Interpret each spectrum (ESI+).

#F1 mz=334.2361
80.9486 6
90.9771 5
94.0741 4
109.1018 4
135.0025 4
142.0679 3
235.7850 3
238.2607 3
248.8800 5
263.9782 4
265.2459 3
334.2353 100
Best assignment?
Ion formula probably C18H33NNaO3+. A better scan would help confirm this. RT 4.2 min.

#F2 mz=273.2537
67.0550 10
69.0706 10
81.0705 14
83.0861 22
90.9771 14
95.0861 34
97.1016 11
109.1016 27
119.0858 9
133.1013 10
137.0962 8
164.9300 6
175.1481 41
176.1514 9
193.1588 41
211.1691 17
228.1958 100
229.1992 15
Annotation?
Tentative formulas, best first: C15H33N2O2+ (score 0.36, explains 53%). Losses from the precursor: C2H7N to 228.1958. Fragments with one fitting formula: 97.1016 C7H13+, 83.0861 C6H11+. RT 4.2 min.

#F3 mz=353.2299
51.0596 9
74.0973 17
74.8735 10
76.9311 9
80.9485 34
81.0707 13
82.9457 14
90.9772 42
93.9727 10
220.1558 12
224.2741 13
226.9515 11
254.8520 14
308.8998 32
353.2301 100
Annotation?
The ion is C18H34NaO5+. Another ion of the same compound would help confirm this. Much of the strong signal is not assigned to this ion. RT 4.2 min.

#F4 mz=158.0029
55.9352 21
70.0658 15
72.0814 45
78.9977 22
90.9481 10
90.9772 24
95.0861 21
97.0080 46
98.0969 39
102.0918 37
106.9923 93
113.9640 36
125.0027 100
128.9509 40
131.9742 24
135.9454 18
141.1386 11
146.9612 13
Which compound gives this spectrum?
Not annotated. RT 4.2 min.

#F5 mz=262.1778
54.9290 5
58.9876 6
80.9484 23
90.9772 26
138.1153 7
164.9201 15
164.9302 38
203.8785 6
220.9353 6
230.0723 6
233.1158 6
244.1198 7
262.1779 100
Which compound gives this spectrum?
The ion is C14H25NNaO2+. Another ion of the same compound would help confirm this. Much of the strong signal is not assigned to this ion. RT 4.3 min.

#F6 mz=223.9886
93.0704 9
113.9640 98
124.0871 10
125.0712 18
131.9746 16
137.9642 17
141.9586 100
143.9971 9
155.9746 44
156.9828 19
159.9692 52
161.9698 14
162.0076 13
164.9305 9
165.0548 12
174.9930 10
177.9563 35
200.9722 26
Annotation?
Reads as inorganic or metal-containing ion. RT 4.3 min.

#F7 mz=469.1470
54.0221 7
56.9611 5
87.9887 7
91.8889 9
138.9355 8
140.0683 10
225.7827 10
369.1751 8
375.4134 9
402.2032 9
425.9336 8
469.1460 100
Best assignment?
The ion is C23H26NaO9+. Another ion of the same compound would help confirm this. RT 4.3 min.

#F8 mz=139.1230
56.9431 2
56.9656 14
70.0658 8 C4H8N+ loss of C4H7N
72.0814 3 C4H10N+ loss of C4H5N
72.9378 4
74.0971 35 C4H12N+ loss of C4H3N
95.0859 3 C7H11+ loss of CH4N2
97.0653 3
97.0764 6 C5H9N2+ loss of C3H6
98.0969 9 C6H12N+ loss of C2H3N
98.9845 3
111.0920 4 C6H11N2+ loss of C2H4
111.9686 7
113.9639 11
116.9720 7
124.1123 3
131.9744 3
139.1230 100 C8H15N2+ (precursor)
Best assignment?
Ion formula probably C8H15N2+. The call may need more than this one scan. RT 4.3 min.

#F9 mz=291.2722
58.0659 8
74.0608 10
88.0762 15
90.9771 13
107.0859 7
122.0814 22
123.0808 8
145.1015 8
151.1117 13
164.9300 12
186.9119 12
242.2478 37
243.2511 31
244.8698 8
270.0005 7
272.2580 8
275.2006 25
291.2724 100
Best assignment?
Ion formula probably C16H36NO3+. The selected precursor is its M+1 isotope peak. RT 4.3 min.

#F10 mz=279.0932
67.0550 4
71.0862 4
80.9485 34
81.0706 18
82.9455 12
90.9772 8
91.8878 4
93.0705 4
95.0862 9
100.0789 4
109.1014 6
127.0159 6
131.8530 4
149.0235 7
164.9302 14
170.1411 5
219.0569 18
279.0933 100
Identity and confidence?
Ion formula probably C18H16OP+. RT 4.3 min.

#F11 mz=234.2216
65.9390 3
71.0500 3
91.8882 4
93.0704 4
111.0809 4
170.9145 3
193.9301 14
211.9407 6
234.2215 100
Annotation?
Ion formula probably C16H28N+. A better scan would help confirm this. RT 4.3 min.

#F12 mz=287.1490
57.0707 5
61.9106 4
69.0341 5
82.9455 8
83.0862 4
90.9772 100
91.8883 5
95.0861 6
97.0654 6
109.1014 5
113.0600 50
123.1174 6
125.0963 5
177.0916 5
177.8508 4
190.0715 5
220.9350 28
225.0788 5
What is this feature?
Ion formula probably C14H23O6+. Much of the strong signal is not assigned to this ion. RT 4.3 min.

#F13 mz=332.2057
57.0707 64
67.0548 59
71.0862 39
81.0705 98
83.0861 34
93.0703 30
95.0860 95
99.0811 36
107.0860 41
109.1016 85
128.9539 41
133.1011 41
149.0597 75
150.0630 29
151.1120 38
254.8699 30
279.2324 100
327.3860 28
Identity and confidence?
Fragments with one fitting formula: 151.1120 C10H15O+, 133.1011 C10H13+, 109.1016 C8H13+, 107.0860 C8H11+, 99.0811 C6H11O+, 95.0860 C7H11+, 93.0703 C7H9+, 83.0861 C6H11+, 81.0705 C6H9+, 67.0548 C5H7+. RT 4.3 min.

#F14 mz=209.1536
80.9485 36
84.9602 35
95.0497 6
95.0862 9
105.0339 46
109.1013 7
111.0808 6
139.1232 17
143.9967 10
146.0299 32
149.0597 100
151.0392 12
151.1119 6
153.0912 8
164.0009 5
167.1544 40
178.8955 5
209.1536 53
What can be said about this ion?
Ion formula probably C13H21O2+. A better scan would help confirm this. Much of the strong signal is not assigned to this ion. RT 4.3 min.

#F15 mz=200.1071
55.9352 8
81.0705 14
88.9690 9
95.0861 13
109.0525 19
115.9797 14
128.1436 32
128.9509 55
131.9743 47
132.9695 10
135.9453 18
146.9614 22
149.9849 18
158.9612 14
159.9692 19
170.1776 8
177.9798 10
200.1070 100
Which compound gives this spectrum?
Ion formula probably C13H14NO+. The call may need more than this one scan. Much of the strong signal is not assigned to this ion. RT 4.4 min.

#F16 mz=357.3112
67.0550 17 C5H7+
90.9772 29
95.0861 15 C7H11+
107.0859 14 C8H11+
109.1015 16 C8H13+
133.1013 15 C10H13+
165.1275 25 C11H17O+
170.1178 21 C9H16NO2+
172.1329 15 C9H18NO2+
220.9345 17
259.2061 14
277.2163 100
278.2197 24
279.2319 19 C18H31O2+ loss of C2H10N2O
294.2429 75 C18H32NO2+ loss of C2H9NO
295.2267 45
295.2458 16
296.2297 15
Annotation?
Ion formula probably C20H41N2O3+. Another ion of the same compound would help confirm this. RT 4.4 min.

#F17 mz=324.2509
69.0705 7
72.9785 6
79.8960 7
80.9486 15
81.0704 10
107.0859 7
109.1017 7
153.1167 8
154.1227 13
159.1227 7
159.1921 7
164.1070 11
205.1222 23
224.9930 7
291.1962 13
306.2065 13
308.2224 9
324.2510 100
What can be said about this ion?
The ion is C17H35NNaO3+. Another ion of the same compound would help confirm this. RT 4.4 min.

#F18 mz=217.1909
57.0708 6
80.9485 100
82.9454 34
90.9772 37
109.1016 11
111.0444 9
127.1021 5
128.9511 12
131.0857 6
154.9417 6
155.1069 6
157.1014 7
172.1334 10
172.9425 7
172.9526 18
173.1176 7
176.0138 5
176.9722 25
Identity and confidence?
Ion formula probably C11H25N2O2+. Another ion of the same compound would help confirm this. Much of the strong signal is not assigned to this ion. RT 4.4 min.

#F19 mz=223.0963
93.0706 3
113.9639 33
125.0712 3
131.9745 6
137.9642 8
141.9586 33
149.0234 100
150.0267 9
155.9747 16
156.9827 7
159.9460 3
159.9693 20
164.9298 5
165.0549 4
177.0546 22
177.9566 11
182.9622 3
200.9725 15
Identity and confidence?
Best structure, with high confidence: Diethyl phthalate, CCOC(=O)c1ccccc1C(=O)OCC (C12H14O4, [M+H]+). Much of the strong signal is not assigned to this ion. RT 4.4 min.

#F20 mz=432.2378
62.0932 4
69.0341 6 C4H5O+
89.0601 6
90.9771 7
91.8880 7
97.1019 4 C7H13+
105.0702 100 C8H9+
106.0736 5
107.1137 5
119.0494 6 C8H7O+
121.0649 26 C8H9O+
133.0860 5
137.0459 52
158.9645 6
164.8080 4
206.8118 4
211.1145 5
220.1059 5
Annotation?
Likely formula C24H30O6 ([M+NH4]+, ion C24H34NO6+). A better scan would help confirm this. RT 4.4 min.

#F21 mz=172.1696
57.0707 7 C4H9+
67.0550 36 C5H7+
72.0815 7 C4H10N+
74.0608 6 C3H8NO+ loss of C7H14
86.0971 7 C5H12N+ loss of C5H10O
88.0763 26 C4H10NO+ loss of C6H12
100.1125 72 C6H14N+ loss of C4H8O
101.1159 8
102.0918 10 C5H12NO+ loss of C5H10
109.1015 59 C8H13+ loss of C2H9NO
110.1049 6
113.1076 7
128.1436 12 C8H18N+ loss of C2H4O
142.1466 25
148.9772 7
150.0142 9
155.1066 10
172.1696 100 C10H22NO+ (precursor)
Best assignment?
Likely formula C10H21NO ([M+H]+, ion C10H22NO+). RT 4.5 min.

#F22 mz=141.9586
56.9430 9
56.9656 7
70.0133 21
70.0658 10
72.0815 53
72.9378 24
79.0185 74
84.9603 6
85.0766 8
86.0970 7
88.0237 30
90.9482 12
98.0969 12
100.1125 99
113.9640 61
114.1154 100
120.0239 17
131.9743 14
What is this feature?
Likely iron adduct ion: FeC3H4NO2+. A better scan would help confirm this. RT 4.5 min.

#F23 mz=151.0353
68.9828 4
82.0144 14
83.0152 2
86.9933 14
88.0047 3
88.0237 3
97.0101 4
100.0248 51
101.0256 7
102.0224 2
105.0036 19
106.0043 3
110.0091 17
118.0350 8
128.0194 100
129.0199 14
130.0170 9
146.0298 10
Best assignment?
Likely magnesium adduct ion: MgC5H7N2O2+. RT 4.5 min.

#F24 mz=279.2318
67.0550 65 C5H7+
80.9485 56
81.0705 97 C6H9+
82.9455 24
83.0862 25 C6H11+
85.1017 25 C6H13+
91.0547 19 C7H7+
93.0705 20 C7H9+
95.0860 100 C7H11+
109.1015 49 C8H13+
121.1015 29 C9H13+
123.1170 29 C9H15+
133.1013 19 C10H13+
135.1169 30 C10H15+
137.1325 18 C10H17+
164.9299 23
219.0572 49
279.2318 33 C18H31O2+ (precursor)
What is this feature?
A weak lead: FA 18:2;O, C18H32O3, [M+H-H2O]+. RT 4.5 min.

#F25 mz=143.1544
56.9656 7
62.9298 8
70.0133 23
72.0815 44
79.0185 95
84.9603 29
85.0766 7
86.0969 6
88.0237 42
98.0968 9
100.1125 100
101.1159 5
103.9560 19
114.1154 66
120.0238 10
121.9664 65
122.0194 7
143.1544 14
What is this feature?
Likely formula C8H18N2 ([M+H]+, ion C8H19N2+). Much of the strong signal is not assigned to this ion. RT 4.5 min.

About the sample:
Sample origin: Homo sapiens
Instrument: Q Exactive
Study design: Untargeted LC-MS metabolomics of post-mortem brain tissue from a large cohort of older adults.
Material: brain tissue
Title: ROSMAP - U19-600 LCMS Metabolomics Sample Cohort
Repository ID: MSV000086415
